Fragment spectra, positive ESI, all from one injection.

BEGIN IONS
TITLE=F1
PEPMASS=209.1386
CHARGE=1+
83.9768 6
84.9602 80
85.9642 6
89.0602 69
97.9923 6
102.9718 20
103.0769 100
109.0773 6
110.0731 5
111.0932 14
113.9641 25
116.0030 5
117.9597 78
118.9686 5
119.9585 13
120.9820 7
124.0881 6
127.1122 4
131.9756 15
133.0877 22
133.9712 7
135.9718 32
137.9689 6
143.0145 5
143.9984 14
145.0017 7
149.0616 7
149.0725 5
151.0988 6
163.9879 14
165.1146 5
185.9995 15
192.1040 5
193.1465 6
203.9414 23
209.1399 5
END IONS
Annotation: Likely formula C9H20O5 ([M+H]+, ion C9H21O5+). Some main peaks are unassigned, so the spectrum may be mixed. Observed at 11.1 min.

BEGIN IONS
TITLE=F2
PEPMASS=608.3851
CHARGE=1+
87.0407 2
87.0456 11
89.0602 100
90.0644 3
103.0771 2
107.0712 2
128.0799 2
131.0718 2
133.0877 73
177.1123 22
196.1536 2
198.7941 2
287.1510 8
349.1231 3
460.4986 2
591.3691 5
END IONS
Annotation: [M+NH4]+ of C26H54O14; best candidate, uncertain: HO-PEG13-OH, OCCOCCOCCOCCOCCOCCOCCOCCOCCOCCOCCOCCOCCO. Another ion of the same compound would help confirm this. (p = 0.51). Observed at 2.7 min.
Peaks: 89.0602: C4H9O2+ | 177.1123: C8H17O4+ | 287.1510: C14H23O6+

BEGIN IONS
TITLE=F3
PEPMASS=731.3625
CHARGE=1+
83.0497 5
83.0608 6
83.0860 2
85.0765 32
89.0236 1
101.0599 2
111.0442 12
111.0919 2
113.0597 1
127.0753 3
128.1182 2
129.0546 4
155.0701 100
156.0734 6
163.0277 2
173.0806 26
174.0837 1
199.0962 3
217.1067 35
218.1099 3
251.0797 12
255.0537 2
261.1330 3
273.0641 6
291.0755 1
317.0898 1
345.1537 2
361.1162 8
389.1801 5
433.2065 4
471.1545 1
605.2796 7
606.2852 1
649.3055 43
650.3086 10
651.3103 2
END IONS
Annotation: Fragments with one fitting formula: 85.0765 C4H9N2+, 83.0608 C4H7N2+. Observed at 5.0 min.

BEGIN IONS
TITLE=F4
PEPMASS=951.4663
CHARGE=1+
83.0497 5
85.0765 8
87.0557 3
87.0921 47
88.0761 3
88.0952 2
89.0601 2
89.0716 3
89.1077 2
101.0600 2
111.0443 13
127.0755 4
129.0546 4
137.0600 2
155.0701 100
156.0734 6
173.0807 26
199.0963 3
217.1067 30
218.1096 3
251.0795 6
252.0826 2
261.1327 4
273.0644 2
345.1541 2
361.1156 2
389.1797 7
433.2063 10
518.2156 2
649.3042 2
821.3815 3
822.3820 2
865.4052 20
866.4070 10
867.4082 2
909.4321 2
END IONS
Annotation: Fragments with one fitting formula: 87.0921 C4H11N2+, 85.0765 C4H9N2+, 83.0497 C5H7O+. Observed at 5.5 min.

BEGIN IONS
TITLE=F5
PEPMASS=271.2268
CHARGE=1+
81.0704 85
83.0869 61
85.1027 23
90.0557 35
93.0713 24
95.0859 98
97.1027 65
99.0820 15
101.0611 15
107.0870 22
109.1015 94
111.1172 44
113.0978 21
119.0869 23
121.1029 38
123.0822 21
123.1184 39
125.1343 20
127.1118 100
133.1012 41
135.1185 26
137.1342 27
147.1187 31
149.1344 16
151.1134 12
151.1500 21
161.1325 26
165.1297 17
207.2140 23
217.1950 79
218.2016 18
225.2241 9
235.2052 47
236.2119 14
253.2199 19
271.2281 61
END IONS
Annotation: Ion formula C16H31O3+; adduct and structure open. Another ion of the same compound would help confirm this. Observed at 6.4 min.

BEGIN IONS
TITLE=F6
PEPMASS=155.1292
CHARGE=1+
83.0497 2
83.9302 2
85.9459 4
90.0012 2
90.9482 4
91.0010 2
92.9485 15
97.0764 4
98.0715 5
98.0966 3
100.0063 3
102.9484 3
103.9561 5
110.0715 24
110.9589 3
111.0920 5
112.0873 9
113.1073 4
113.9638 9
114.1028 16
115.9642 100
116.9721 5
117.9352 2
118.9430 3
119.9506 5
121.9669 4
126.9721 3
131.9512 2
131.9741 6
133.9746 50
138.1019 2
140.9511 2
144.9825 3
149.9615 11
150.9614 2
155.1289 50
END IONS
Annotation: Likely formula C7H14N4 ([M+H]+, ion C7H15N4+). Some main peaks are unassigned, so the spectrum may be mixed. Observed at 10.9 min.

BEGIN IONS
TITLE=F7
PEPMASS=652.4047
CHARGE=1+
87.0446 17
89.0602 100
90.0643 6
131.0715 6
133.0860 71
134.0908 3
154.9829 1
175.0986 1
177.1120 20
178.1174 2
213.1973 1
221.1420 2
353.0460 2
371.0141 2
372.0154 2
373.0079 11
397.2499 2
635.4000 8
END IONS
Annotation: Tentative composition C35H58NO10+. This spectrum alone may not be enough to confirm it. (p = 0.81). Observed at 2.8 min.
Peaks: 87.0446: C4H7O2+ | 131.0715: C6H11O3+

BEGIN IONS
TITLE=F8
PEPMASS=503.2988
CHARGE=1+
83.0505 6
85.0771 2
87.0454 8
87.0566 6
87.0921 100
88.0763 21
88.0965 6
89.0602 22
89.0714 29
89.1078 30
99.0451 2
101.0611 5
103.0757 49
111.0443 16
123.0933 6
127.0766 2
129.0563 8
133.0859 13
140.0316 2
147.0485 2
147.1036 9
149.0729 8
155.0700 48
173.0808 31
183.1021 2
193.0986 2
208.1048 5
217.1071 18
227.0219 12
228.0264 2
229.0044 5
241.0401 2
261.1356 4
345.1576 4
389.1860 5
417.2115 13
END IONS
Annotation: Fragments with one fitting formula: 89.1078 C4H13N2+, 89.0714 C3H9N2O+, 89.0602 C4H9O2+, 88.0763 C4H10NO+, 87.0921 C4H11N2+. Observed at 4.7 min.

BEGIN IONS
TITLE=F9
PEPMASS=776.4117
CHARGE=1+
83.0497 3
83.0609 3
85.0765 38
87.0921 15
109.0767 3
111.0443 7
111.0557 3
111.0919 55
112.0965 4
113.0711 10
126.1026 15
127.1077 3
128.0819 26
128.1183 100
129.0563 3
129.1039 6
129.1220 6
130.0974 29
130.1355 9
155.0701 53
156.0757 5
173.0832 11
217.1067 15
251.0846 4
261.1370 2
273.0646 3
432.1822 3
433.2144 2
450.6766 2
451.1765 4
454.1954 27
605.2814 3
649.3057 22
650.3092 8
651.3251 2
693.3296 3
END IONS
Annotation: Fragments with one fitting formula: 130.0974 C5H12N3O+, 128.1183 C6H14N3+, 128.0819 C5H10N3O+, 126.1026 C6H12N3+, 113.0711 C5H9N2O+, 111.0919 C6H11N2+, 87.0921 C4H11N2+, 85.0765 C4H9N2+. Observed at 5.0 min.

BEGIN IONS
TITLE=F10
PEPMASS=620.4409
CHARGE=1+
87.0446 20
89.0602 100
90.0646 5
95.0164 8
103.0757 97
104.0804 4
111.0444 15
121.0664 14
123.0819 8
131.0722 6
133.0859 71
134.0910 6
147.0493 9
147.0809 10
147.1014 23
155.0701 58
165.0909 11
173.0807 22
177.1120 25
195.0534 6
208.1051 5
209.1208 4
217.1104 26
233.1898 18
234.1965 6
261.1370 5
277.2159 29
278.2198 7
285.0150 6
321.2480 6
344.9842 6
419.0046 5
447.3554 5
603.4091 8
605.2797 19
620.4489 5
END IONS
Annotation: Tentative composition C32H62NO10+. This scan alone may not settle the call. (p = 0.65). Observed at 6.4 min.
Peaks: 87.0446: C4H7O2+ | 89.0602: C4H9O2+ | 103.0757: C5H11O2+ | 111.0444: C6H7O2+ | 147.0809: C10H11O+ | 147.1014: C7H15O3+ | 165.0909: C10H13O2+ | 173.0807: C8H13O4+ | 177.1120: C8H17O4+ | 217.1104: C13H15NO2+• | 233.1898: C16H25O+ | 277.2159: C18H29O2+ | 603.4091: C32H59O10+ loss of NH3

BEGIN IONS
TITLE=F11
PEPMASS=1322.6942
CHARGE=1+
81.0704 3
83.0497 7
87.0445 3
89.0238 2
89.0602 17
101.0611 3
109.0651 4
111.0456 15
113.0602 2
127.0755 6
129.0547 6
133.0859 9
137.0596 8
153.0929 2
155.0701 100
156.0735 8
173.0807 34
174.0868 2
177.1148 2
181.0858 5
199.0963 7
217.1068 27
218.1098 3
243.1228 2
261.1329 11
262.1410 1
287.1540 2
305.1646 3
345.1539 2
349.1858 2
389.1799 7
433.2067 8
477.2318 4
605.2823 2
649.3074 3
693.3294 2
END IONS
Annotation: Fragments with one fitting formula: 89.0602 C4H9O2+, 83.0497 C5H7O+. Observed at 5.4 min.

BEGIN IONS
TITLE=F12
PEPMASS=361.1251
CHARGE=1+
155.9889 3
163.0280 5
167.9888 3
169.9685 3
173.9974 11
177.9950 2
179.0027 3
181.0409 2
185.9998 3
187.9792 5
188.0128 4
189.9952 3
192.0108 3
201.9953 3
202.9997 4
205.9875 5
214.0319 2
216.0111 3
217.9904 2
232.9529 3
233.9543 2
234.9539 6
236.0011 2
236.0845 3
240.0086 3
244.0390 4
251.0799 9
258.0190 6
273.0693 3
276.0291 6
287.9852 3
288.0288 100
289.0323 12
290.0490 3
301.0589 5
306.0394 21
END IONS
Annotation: Tentative composition C14H26KO8+. Another ion of the same compound would help confirm this. Some main peaks are unassigned, so the spectrum may be mixed. Observed at 2.4 min.

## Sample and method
Sample origin: Homo sapiens
MS platform: Q Exactive
Preparation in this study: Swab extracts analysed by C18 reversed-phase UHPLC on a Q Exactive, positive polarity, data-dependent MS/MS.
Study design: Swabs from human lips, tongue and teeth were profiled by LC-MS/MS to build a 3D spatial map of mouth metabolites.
Material: mouth swab
Method: C18 RP-UHPLC, Q Exactive, positive mode
Data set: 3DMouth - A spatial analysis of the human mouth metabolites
